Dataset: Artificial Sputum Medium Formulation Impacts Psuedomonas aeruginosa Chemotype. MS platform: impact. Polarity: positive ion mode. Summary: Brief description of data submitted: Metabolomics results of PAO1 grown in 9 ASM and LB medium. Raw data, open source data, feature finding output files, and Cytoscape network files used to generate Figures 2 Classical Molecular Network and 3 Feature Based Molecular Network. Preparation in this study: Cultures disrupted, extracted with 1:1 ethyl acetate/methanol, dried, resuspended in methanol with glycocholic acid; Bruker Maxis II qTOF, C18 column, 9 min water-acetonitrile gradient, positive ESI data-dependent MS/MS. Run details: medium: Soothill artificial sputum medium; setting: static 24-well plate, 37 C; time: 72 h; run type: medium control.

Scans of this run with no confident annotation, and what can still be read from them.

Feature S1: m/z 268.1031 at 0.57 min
135.0298:15[C5H3N4O+] 136.0613:21[C5H6N5+] 152.0562:100[C5H6N5O+] 153.0586:5
What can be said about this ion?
[M+H]+ of C10H13N5O4; best candidate, uncertain: 2'-Deoxyguanosine, N=c1nc(O)c2ncn(C3CC(O)C(CO)O3)c2[nH]1. Class: Purine nucleosides.
Possible structures for C10H13N5O4 [M+H]+ (probability): 2'-Deoxyguanosine, N=c1nc(O)c2ncn(C3CC(O)C(CO)O3)c2[nH]1, p=0.58 | other, p=0.42

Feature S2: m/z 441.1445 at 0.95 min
84.0440:11[C4H6NO+] 85.0292:15[C4H5O2+] 86.0956:6[C5H12N+] 104.0519:8[C4H10NS+] 108.0436:9[C6H6NO+] 120.0818:9 122.0595:27[C7H8NO+] 124.0873:26[C6H10N3+] 136.0601:8[C4H10NO4+] 137.0418:6[C8H9S+] 137.0916:7[C4H13N2O3+] 145.0469:9 146.0762:11 147.0762:9[C5H11N2O3+] 156.0119:27[C6H6NO2S+] 163.0552:7 186.0334:45 198.0840:6 200.0700:7 204.0461:9 205.0417:6 231.1126:7[C13H15N2O2+] 238.1084:7[C12H16NO4+] 252.0858:7[C12H14NO5+] 254.0646:6 254.1019:56[C12H16NO5+] 255.1027:13 261.0295:13 270.0978:11[C12H16NO6+] 279.0924:20 318.0644:13[C12H16NO7S+] 319.0896:10 321.1236:7[C11H21N4O5S+] 353.0905:13[C14H17N4O5S+] 377.6642:11 441.1431:100[C18H25N4O7S+ (precursor)]
What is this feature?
Likely Cc1cc(C)nc(NS(=O)(=O)c2ccc(NC3OC(CO)C(O)C(O)C3O)cc2)n1 (C18H24N4O7S, [M+H]+).
Possible structures for C18H24N4O7S [M+H]+ (probability): Cc1cc(C)nc(NS(=O)(=O)c2ccc(NC3OC(CO)C(O)C(O)C3O)cc2)n1, p=0.70 | other, p=0.30

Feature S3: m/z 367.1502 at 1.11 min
84.0445:13[C4H6NO+] 97.0286:11[C5H5O2+] 126.0975:9 127.0399:11[C6H7O3+] 128.0780:11 130.0661:50[C9H8N+] 131.0320:11 132.0813:16[C9H10N+] 136.0636:9 144.0808:48[C10H10N+] 145.0753:12[C9H9N2+] 146.0600:49[C9H8NO+] 147.0617:12 156.0793:37 158.1034:11 159.0934:13 160.0777:10 164.0363:9 168.0791:16 169.0744:11 183.0910:25[C12H11N2+] 184.0953:9 188.0705:100[C11H10NO2+] 189.0751:18 202.0740:12[C11H10N2O2+•] 202.0866:16[C12H12NO2+] 218.0653:26[C8H12NO6+] 220.0773:12 229.0938:38[C10H15NO5+•] 230.0771:15 240.1023:15[C15H14NO2+] 258.1147:19 276.1236:22[C15H18NO4+] 303.1344:11[C16H19N2O4+] 303.1641:9 332.1098:44
What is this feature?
[M+H]+ of C17H22N2O7; best candidate, uncertain: 1-beta-D-Glucopyranosyl-L-tryptophan, NC(Cc1cn(C2OC(CO)C(O)C(O)C2O)c2ccccc12)C(=O)O. Class: Nucleoside and nucleotide analogues.
Possible structures for C17H22N2O7 [M+H]+ (probability): 1-beta-D-Glucopyranosyl-L-tryptophan, NC(Cc1cn(C2OC(CO)C(O)C(O)C2O)c2ccccc12)C(=O)O, p=0.67 | Tryptophan 2-C-mannoside, NC(Cc1c(C2OC(CO)C(O)C(O)C2O)[nH]c2ccccc12)C(=O)O, p=0.09 | other, p=0.24

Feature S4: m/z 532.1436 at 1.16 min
70.0663:6 81.0339:23[C5H5O+] 112.0507:100[C4H6N3O+] 116.0711:6[C5H10NO2+] 125.1057:6 136.0519:8 138.0545:12 138.0831:6 152.0572:16[C5H6N5O+] 156.0767:6[C6H10N3O2+] 182.0844:7 185.1092:5 187.0653:6 187.1066:10 189.0866:6[C7H13N2O4+] 203.0535:6 207.0756:16[C10H11N2O3+] 215.1037:18 229.0992:8[C11H18O3P+] 230.1367:5 242.0469:7 245.1256:6 259.1141:9[C7H19N2O8+] 277.1345:6 282.1526:5 285.1802:6 299.1076:6 301.1169:6 308.0183:6 320.1094:10 330.1256:6 331.1348:6 351.0935:6 357.0269:7[C16H10N2O6P+] 373.6544:6 465.7295:7
Best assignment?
Ion formula probably C19H27N5O11P+.
Possible structures for C19H26N5O11P [M+H]+ (probability): Cc1cn(C2CC(OP(=O)(O)OCC3OC(n4ccc(N)nc4=O)CC3O)C(CO)O2)c(=O)[nH]c1=O, p=0.30 | Cc1cn(C2CC(O)C(COP(=O)(O)OC3CC(n4ccc(N)nc4=O)OC3CO)O2)c(=O)[nH]c1=O, p=0.14 | other, p=0.56

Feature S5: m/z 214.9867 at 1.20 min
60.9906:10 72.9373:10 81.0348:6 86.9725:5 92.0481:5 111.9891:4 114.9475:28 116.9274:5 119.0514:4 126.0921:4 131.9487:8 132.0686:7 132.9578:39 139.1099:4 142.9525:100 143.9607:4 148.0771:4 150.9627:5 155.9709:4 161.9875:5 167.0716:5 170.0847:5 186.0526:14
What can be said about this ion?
Reads as inorganic or metal-containing ion.

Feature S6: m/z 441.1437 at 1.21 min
85.0295:6 92.0515:7 93.0579:13[C6H7N+•] 94.0654:16[C6H8N+] 97.0330:8 98.0378:5 108.0446:38[C6H6NO+] 112.0521:7 122.0607:15[C7H8NO+] 124.0873:47[C6H10N3+] 134.0595:18[C8H8NO+] 136.0769:6 137.0566:8[C3H9N2O4+] 145.0500:18 156.0125:12 160.0740:7 162.0688:6[C5H12N3OS+] 163.0622:6[C7H7N4O+] 166.0845:6 186.0325:73[C6H8N3O2S+] 187.0363:13 204.0429:10 220.0987:6 236.0884:6[C7H14N3O6+] 252.0868:6[C12H14NO5+] 254.1026:45[C12H16NO5+] 255.1077:6 255.1238:8 279.0882:21 280.0974:6 318.0634:12[C12H16NO7S+] 319.0675:5 321.1042:11[C16H19NO4S+•] 357.1832:5 423.1256:5 441.1437:100[C18H25N4O7S+ (precursor)]
Which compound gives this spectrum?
Likely Cc1cc(C)nc(NS(=O)(=O)c2ccc(NC3OC(CO)C(O)C(O)C3O)cc2)n1 (C18H24N4O7S, [M+H]+). Class: Benzene and substituted derivatives.
Possible structures for C18H24N4O7S [M+H]+ (probability): Cc1cc(C)nc(NS(=O)(=O)c2ccc(NC3OC(CO)C(O)C(O)C3O)cc2)n1, p=0.75 | other, p=0.25

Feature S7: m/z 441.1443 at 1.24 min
81.0334:9[C5H5O+] 85.0289:13[C4H5O2+] 92.0497:22[C6H6N+] 94.0652:10[C6H8N+] 97.0267:6 108.0442:63[C6H6NO+] 110.0734:8 112.0499:7[C4H6N3O+] 118.0658:6[C8H8N+] 120.0802:11[C8H10N+] 121.0517:11[C5H5N4+] 122.0602:16[C7H8NO+] 124.0865:74[C6H10N3+] 127.0398:10[C6H7O3+] 134.0587:16[C6H6N4+•] 136.0654:7 145.0508:7[C7H5N4+] 156.0121:50[C6H6NO2S+] 162.0563:7 172.0746:6 184.0708:13 186.0325:100[C6H8N3O2S+] 187.0303:16 204.0438:21 213.1145:10 215.1277:7[C11H19O4+] 223.0811:6[C8H15O7+] 252.0891:9[C9H18NO5S+] 254.1019:45[C12H16NO5+] 255.1032:24[C11H17N3O2S+•] 270.0961:22 279.0910:11[C12H15N4O2S+] 318.0641:25[C12H16NO7S+] 319.0663:6 321.1029:10 441.1441:91[C18H25N4O7S+ (precursor)]
What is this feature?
Likely Cc1cc(C)nc(NS(=O)(=O)c2ccc(NC3OC(CO)C(O)C(O)C3O)cc2)n1 (C18H24N4O7S, [M+H]+). Class: Benzene and substituted derivatives.
Possible structures for C18H24N4O7S [M+H]+ (probability): Cc1cc(C)nc(NS(=O)(=O)c2ccc(NC3OC(CO)C(O)C(O)C3O)cc2)n1, p=0.76 | other, p=0.24

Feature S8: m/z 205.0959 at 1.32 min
70.0639:4 91.0540:5[C7H7+] 101.0176:8 102.9683:5 102.9990:13 103.0558:5 104.0505:5 115.0548:31[C9H7+] 117.1591:5 118.0651:100[C8H8N+] 119.0668:6 122.0364:4 127.0529:5 127.9622:5 130.0655:21[C9H8N+] 132.0816:33[C9H10N+] 142.0648:30[C10H8N+] 143.0723:45[C10H9N+•] 144.0438:6[C9H6NO+] 144.0807:53[C10H10N+] 145.0084:33 146.0616:69 147.0627:16 155.0604:8[C10H7N2+] 159.0936:14 163.0176:10 170.0587:14 188.0688:8
Annotation?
[M+H]+ of C11H12N2O2; best candidate, uncertain: Tryptophan, NC(Cc1c[nH]c2ccccc12)C(=O)O.
Possible structures for C11H12N2O2 [M+H]+ (probability): Tryptophan, NC(Cc1c[nH]c2ccccc12)C(=O)O, p=0.70 | other, p=0.30

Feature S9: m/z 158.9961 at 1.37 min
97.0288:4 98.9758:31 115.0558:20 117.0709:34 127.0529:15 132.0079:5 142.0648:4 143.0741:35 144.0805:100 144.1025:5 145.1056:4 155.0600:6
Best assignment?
Mass differences fit C2H4O2 to 98.9758. No formula scored well. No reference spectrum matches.

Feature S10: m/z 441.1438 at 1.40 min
77.0388:6[C6H5+ phenyl] 92.0503:16[C6H6N+] 93.0571:6 94.0650:12[C6H8N+] 97.0286:6[C5H5O2+] 108.0445:39[C6H6NO+] 120.0793:4 121.0525:9 122.0605:12[C7H8NO+] 124.0875:44[C6H10N3+] 127.0394:6[C6H7O3+] 134.0591:7[C8H8NO+] 135.0677:4 136.0606:8[C4H10NO4+] 145.0487:8[C6H9O4+] 146.0597:5[C9H8NO+] 152.0570:4 156.0116:31[C6H6NO2S+] 160.0773:7 184.0783:4 186.0327:87 187.0369:12 188.0287:10[C11H8OS+•] 204.0445:24 205.0452:6 213.1155:4 236.0900:5 238.1052:6 239.1327:4[C11H19N4S+] 254.1028:48[C12H16NO5+] 255.1042:6 279.0906:10[C12H15N4O2S+] 318.0634:22[C12H16NO7S+] 321.0974:12 441.1429:100[C18H25N4O7S+ (precursor)]
What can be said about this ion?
Likely Cc1cc(C)nc(NS(=O)(=O)c2ccc(NC3OC(CO)C(O)C(O)C3O)cc2)n1 (C18H24N4O7S, [M+H]+). Class: Benzene and substituted derivatives.
Possible structures for C18H24N4O7S [M+H]+ (probability): Cc1cc(C)nc(NS(=O)(=O)c2ccc(NC3OC(CO)C(O)C(O)C3O)cc2)n1, p=0.77 | other, p=0.23

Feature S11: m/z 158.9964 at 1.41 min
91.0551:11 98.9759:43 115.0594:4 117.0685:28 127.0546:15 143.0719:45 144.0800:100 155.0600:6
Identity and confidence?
Mass differences fit C2H4O2 to 98.9759. No formula scored well. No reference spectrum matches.

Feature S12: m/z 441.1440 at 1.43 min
85.0293:5[C4H5O2+] 92.0505:16 93.0584:10 97.0278:9[C5H5O2+] 108.0449:53[C6H6NO+] 118.0653:5[C8H8N+] 120.0797:5 121.0541:4 122.0594:14[C7H8NO+] 124.0866:62[C6H10N3+] 125.0896:5 134.0612:8 136.0769:5 145.0505:10[C7H5N4+] 152.0571:4 156.0111:21[C6H6NO2S+] 157.0149:4 172.0773:5 186.0323:89[C6H8N3O2S+] 187.0367:7 198.0241:4 204.0439:29 213.1285:5[C15H17O+] 220.0957:4 238.1034:4[C7H16N3O6+] 252.0879:7[C12H14NO5+] 254.1022:48[C12H16NO5+] 255.1088:12[C10H15N4O4+] 256.1198:4 279.0912:12[C12H15N4O2S+] 318.0641:26[C12H16NO7S+] 319.0633:4[C16H15O5S+] 321.1034:15[C16H19NO4S+•] 441.1444:100[C18H25N4O7S+ (precursor)]
Annotation?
Likely Cc1cc(C)nc(NS(=O)(=O)c2ccc(NC3OC(CO)C(O)C(O)C3O)cc2)n1 (C18H24N4O7S, [M+H]+). Class: Benzene and substituted derivatives.
Possible structures for C18H24N4O7S [M+H]+ (probability): Cc1cc(C)nc(NS(=O)(=O)c2ccc(NC3OC(CO)C(O)C(O)C3O)cc2)n1, p=0.76 | other, p=0.24

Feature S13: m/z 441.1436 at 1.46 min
85.0291:11[C4H5O2+] 87.0446:5[C4H7O2+] 91.0395:4[C3H7O3+] 92.0505:8 93.0586:10 94.0664:6 95.0592:5 97.0290:9[C5H5O2+] 99.0460:6 108.0446:56[C6H6NO+] 121.0530:11[C7H7NO+•] 122.0594:12[C7H8NO+] 122.0705:9[C6H8N3+] 124.0872:64[C6H10N3+] 127.0383:9[C6H7O3+] 134.0608:12[C8H8NO+] 135.0673:7[C6H7N4+] 136.0693:5 145.0460:10 156.0126:22 160.0740:6 186.0327:93 204.0420:38 205.0489:4[C11H9O4+] 212.1110:6[C11H18NOS+] 213.1132:11 236.0929:6[C12H14NO4+] 238.1089:7 254.1023:43[C12H16NO5+] 255.1012:7 270.1002:8[C9H20NO6S+] 279.0901:16 280.0906:5 318.0631:32[C12H16NO7S+] 321.0999:16 441.1430:100[C18H25N4O7S+ (precursor)]
Best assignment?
Likely Cc1cc(C)nc(NS(=O)(=O)c2ccc(NC3OC(CO)C(O)C(O)C3O)cc2)n1 (C18H24N4O7S, [M+H]+). Class: Benzene and substituted derivatives.
Possible structures for C18H24N4O7S [M+H]+ (probability): Cc1cc(C)nc(NS(=O)(=O)c2ccc(NC3OC(CO)C(O)C(O)C3O)cc2)n1, p=0.76 | other, p=0.24

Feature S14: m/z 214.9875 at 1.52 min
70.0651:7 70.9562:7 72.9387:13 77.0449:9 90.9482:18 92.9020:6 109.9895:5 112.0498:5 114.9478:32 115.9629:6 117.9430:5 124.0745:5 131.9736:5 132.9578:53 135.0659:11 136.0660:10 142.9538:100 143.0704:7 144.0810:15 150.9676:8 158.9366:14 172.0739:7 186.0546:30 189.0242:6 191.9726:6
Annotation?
Reads as inorganic or metal-containing ion. A better scan would help confirm this.

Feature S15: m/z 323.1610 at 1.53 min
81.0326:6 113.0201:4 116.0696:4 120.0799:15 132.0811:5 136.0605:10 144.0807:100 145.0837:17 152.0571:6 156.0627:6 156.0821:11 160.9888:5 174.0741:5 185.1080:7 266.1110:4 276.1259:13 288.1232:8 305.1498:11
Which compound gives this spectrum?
Mass differences fit H2O to 305.1498. Fragments with one fitting formula: 144.0807 C10H10N+, 132.0811 C9H10N+, 120.0799 C8H10N+. Possible markers: 120.0799 (phenylalanine immonium). No formula scored well. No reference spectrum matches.

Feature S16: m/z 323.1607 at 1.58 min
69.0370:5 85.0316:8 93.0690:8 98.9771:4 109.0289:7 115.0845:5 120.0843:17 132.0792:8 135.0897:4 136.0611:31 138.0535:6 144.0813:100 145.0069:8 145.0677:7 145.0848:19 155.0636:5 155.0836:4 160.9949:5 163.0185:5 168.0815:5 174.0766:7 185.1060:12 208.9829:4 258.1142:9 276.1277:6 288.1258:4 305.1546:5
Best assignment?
Fragments with one fitting formula: 144.0813 C10H10N+, 109.0289 C6H5O2+, 93.0690 C7H9+. No formula scored well. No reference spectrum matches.
